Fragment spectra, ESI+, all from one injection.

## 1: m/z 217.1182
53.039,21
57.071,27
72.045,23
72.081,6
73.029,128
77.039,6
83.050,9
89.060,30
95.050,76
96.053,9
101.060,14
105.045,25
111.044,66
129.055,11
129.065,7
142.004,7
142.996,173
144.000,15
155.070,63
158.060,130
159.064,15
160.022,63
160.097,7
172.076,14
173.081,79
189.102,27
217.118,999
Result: Fragments with one fitting formula: 173.081 C8H13O4+, 155.070 C8H11O3+, 129.055 C6H9O3+, 111.044 C6H7O2+, 101.060 C5H9O2+, 95.050 C6H7O+. Observed at 142 s.

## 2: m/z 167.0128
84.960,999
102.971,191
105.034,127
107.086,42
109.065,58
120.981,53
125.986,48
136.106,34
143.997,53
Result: Reads as inorganic or metal-containing ion. Observed at 131 s.

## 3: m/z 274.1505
72.045,999 = C3H6NO+
129.066,237 = C5H9N2O2+ (loss of C5H11N3O2)
200.102,39
257.124,224 = C10H17N4O4+ (loss of NH3)
Result: Tentative composition C10H20N5O4+. Observed at 130 s.
Ranked candidates for C10H16N4O4 [M+NH4]+: 0.14 CN1C(=O)N(C)C2OC3C(OC21)N(C)C(=O)N3C (in silico) | 0.86 something else

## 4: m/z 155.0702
55.055,106 = C4H7+ (loss of C4H4O3)
58.066,239
67.055,290 = C5H7+ (loss of C3H4O3)
69.034,57 = C4H5O+ (loss of C4H6O2)
69.071,115 = C5H9+ (loss of C3H2O3)
72.081,59
72.938,135
81.070,94 = C6H9+ (loss of C2H2O3)
83.086,65 = C6H11+ (loss of C2O3)
85.065,77 = C5H9O+ (loss of C3H2O2)
95.050,859 = C6H7O+ (loss of C2H4O2)
95.086,80
96.053,72
97.029,684 = C5H5O2+ (loss of C3H6O)
97.065,112 = C6H9O+ (loss of C2H2O2)
109.065,316 = C7H9O+ (loss of CH2O2)
109.102,96
111.080,44 = C7H11O+ (loss of CO2)
113.060,999 = C6H9O2+ (loss of C2H2O)
113.964,224
114.063,55
114.092,142
126.091,49
127.075,81 = C7H11O2+ (loss of CO)
131.974,146
136.076,46
137.060,454 = C8H9O2+ (loss of H2O)
138.091,59
155.070,308 = C8H11O3+ precursor
Result: C8H11O3+; most likely C8H10O3 as [M+H]+. No structure assigned. Observed at 144 s.
Ranked candidates for C8H10O3 [M+H]+: 0.11 4-methyl-2-(2-oxopropyl)-2H-furan-5-one, CC(=O)CC1C=C(C)C(=O)O1 | 0.08 3-methyl-2-(2-oxopropyl)-2H-furan-5-one, CC(=O)CC1OC(=O)C=C1C | 0.03 3-(3-oxobutyl)-2H-furan-5-one, CC(=O)CCC1=CC(=O)OC1 | 0.78 something else

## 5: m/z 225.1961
58.066,62 = C3H8N+ (loss of C10H17NO)
69.034,53 = C4H5O+ (loss of C9H20N2)
69.045,115 = C3H5N2+ (loss of C10H20O)
72.081,63 = C4H10N+ (loss of C9H15NO)
93.070,90 = C7H9+ (loss of C6H16N2O)
95.060,38
99.044,41
113.964,70
121.065,72 = C8H9O+ (loss of C5H16N2)
145.035,65
147.044,45
150.027,43
159.969,47
165.054,126
180.102,46
194.081,315
207.185,999 = C13H23N2+ (loss of H2O)
208.097,42
208.188,128
225.195,452 = C13H25N2O+ precursor
Result: C13H25N2O+; most likely C13H24N2O as [M+H]+. No structure assigned. Observed at 143 s.
Ranked candidates for C13H24N2O [M+H]+: 0.33 1-(1H-imidazol-2-yl)decan-1-ol, CCCCCCCCCC(O)c1ncc[nH]1 | 0.03 CCCCCCCCCC(O)c1cnc[nH]1 (in silico) | 0.64 something else

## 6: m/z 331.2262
74.097,100
81.070,50 = C6H9+
87.045,999 = C4H7O2+
88.048,51
93.070,32
95.086,50 = C7H11+
97.065,95 = C6H9O+
98.984,139
100.113,56
107.086,308 = C8H11+
109.101,304 = C8H13+
123.117,67 = C9H15+
125.096,57 = C8H13O+
133.101,61 = C10H13+ (loss of C11H18O3)
135.044,107 = C8H7O2+ (loss of C13H24O)
151.112,102 = C10H15O+ (loss of C11H16O2)
175.096,68
181.122,53 = C11H17O2+ (loss of C10H14O)
193.122,181 = C12H17O2+ (loss of C9H14O)
201.090,63 = C13H13O2+ (loss of C8H18O)
205.122,338 = C13H17O2+ (loss of C8H14O)
206.126,50
207.101,70 = C12H15O3+ (loss of C9H16)
231.138,32
233.153,62 = C15H21O2+ (loss of C6H10O)
257.153,72
259.168,63 = C17H23O2+ (loss of C4H8O)
271.170,86 = C18H23O2+ (loss of C3H8O)
313.215,165
314.219,50
331.226,88 = C21H31O3+ precursor
Result: C21H31O3+; most likely C21H30O3 as [M+H]+. No structure assigned. Observed at 132 s.

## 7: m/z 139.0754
56.966,118
67.055,48 = C5H7+ (loss of C3H4O2)
69.045,80
79.055,191 = C6H7+ (loss of C2H4O2)
81.034,96 = C5H5O+ (loss of C3H6O)
93.070,95 = C7H9+ (loss of CH2O2)
95.049,77 = C6H7O+ (loss of C2H4O)
97.065,999 = C6H9O+ (loss of C2H2O)
98.069,42
109.052,247
110.061,359
111.064,36
111.081,105 = C7H11O+ (loss of CO)
112.076,46
116.972,39
121.040,87
121.065,46 = C8H9O+ (loss of H2O)
122.060,73
139.076,365 = C8H11O2+ precursor
Result: C8H11O2+; most likely C8H10O2 as [M+H]+. No structure assigned. Observed at 136 s.

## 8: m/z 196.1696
50.074,116
55.055,157 = C4H7+ (loss of C8H15NO)
69.071,999 = C5H9+ (loss of C7H13NO)
81.070,188 = C6H9+ (loss of C6H13NO)
83.086,406 = C6H11+ (loss of C6H11NO)
85.102,174 = C6H13+ (loss of C6H9NO)
86.097,284 = C5H12N+ (loss of C7H10O)
91.055,253 = C7H7+ (loss of C5H15NO)
95.086,170 = C7H11+ (loss of C5H11NO)
97.065,274 = C6H9O+ (loss of C6H13N)
97.101,235 = C7H13+ (loss of C5H9NO)
100.076,178 = C5H10NO+ (loss of C7H12)
106.992,275
111.117,186 = C8H15+ (loss of C4H7NO)
125.002,328
135.117,194 = C10H15+ (loss of C2H7NO)
141.000,205
142.097,999
151.015,161
158.003,253
Result: Tentative composition C12H22NO+. Observed at 137 s.

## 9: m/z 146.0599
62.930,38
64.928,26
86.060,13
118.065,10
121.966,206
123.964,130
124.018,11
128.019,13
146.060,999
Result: Tentative composition C9H8NO+. This ion alone may not settle the call. Observed at 133 s.

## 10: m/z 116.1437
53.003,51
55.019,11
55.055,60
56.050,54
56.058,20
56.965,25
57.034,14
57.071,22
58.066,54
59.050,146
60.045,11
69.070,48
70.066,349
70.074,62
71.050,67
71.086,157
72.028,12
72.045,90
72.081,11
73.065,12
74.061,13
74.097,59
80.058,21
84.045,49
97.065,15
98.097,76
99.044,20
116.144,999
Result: Tentative composition C7H18N+. This spectrum alone may not be enough to confirm it. Observed at 142 s.

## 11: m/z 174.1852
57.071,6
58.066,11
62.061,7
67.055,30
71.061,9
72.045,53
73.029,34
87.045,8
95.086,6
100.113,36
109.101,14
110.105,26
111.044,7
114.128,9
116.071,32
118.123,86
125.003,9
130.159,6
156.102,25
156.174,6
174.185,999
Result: C10H24NO+; most likely C10H23NO as [M+H]+. No structure assigned. Observed at 137 s.

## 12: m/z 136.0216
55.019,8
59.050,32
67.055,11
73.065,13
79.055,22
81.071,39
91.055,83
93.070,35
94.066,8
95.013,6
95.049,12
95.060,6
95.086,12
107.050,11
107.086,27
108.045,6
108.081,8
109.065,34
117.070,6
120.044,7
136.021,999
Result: Tentative composition C7H6NS+. This spectrum alone may not be enough to confirm it. Observed at 135 s.

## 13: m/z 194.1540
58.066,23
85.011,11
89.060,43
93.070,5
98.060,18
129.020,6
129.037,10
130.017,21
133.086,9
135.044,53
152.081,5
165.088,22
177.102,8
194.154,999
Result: Tentative composition C12H20NO+. This spectrum alone may not be enough to confirm it. Observed at 135 s.

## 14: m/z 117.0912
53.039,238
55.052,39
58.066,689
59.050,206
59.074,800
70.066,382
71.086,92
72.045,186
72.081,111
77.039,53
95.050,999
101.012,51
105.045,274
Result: Fragments with one fitting formula: 72.081 C4H10N+. Observed at 134 s.

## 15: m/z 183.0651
56.943,56
60.045,53
69.034,41 = C4H5O+ (loss of C5H6O3)
72.938,147
81.071,51 = C6H9+ (loss of C3H2O4)
84.960,54
85.029,196 = C4H5O2+ (loss of C5H6O2)
87.045,41 = C4H7O2+ (loss of C5H4O2)
90.948,55
91.055,49 = C7H7+ (loss of C2H4O4)
95.049,239 = C6H7O+ (loss of C3H4O3)
97.029,370 = C5H5O2+ (loss of C4H6O2)
99.044,254 = C5H7O2+ (loss of C4H4O2)
105.070,557 = C8H9+ (loss of CH2O4)
108.045,40
109.065,58 = C7H9O+ (loss of C2H2O3)
113.060,141 = C6H9O2+ (loss of C3H2O2)
113.964,999
123.044,325 = C7H7O2+ (loss of C2H4O2)
123.080,79
125.042,60
126.066,73
127.073,46
131.974,547
137.059,87 = C8H9O2+ (loss of CH2O2)
137.096,50
141.055,618 = C7H9O3+ (loss of C2H2O)
141.958,180
142.159,53
154.097,57
154.990,52
155.070,47 = C8H11O3+ (loss of CO)
159.969,262
165.054,624 = C9H9O3+ (loss of H2O)
166.058,42
183.065,190 = C9H11O4+ precursor
Result: C9H11O4+; most likely C9H10O4 as [M+H]+. No structure assigned. Observed at 133 s.

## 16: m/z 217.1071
53.039,84 = C4H5+ (loss of C6H12O5)
57.071,93 = C4H9+ (loss of C6H8O5)
72.045,99
73.029,999 = C3H5O2+ (loss of C7H12O3)
89.060,197 = C4H9O2+ (loss of C6H8O3)
95.049,349 = C6H7O+ (loss of C4H10O4)
101.060,90 = C5H9O2+ (loss of C5H8O3)
105.045,85
111.044,244 = C6H7O2+ (loss of C4H10O3)
129.055,36
129.065,35
142.004,44
142.996,790
155.070,291 = C8H11O3+ (loss of C2H6O2)
158.060,455
159.030,35
160.022,250
160.098,60
172.075,41
173.081,287 = C8H13O4+ (loss of C2H4O)
189.103,93
Result: Tentative composition C10H17O5+. Observed at 143 s.
Ranked candidates for C10H16O5 [M+H]+: 0.24 Lactone G (AA-DEG), O=C1CCCCC(=O)OCCOCCO1 | 0.76 something else

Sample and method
Source given for the study: Water
Preparation in this study: Passive sampler HLB disks freeze-dried, spiked with isotope-labelled standards, extracted with acetone, exchanged to methanol; reversed-phase LC-HRMS, pre-defined or in-house method.
Sample: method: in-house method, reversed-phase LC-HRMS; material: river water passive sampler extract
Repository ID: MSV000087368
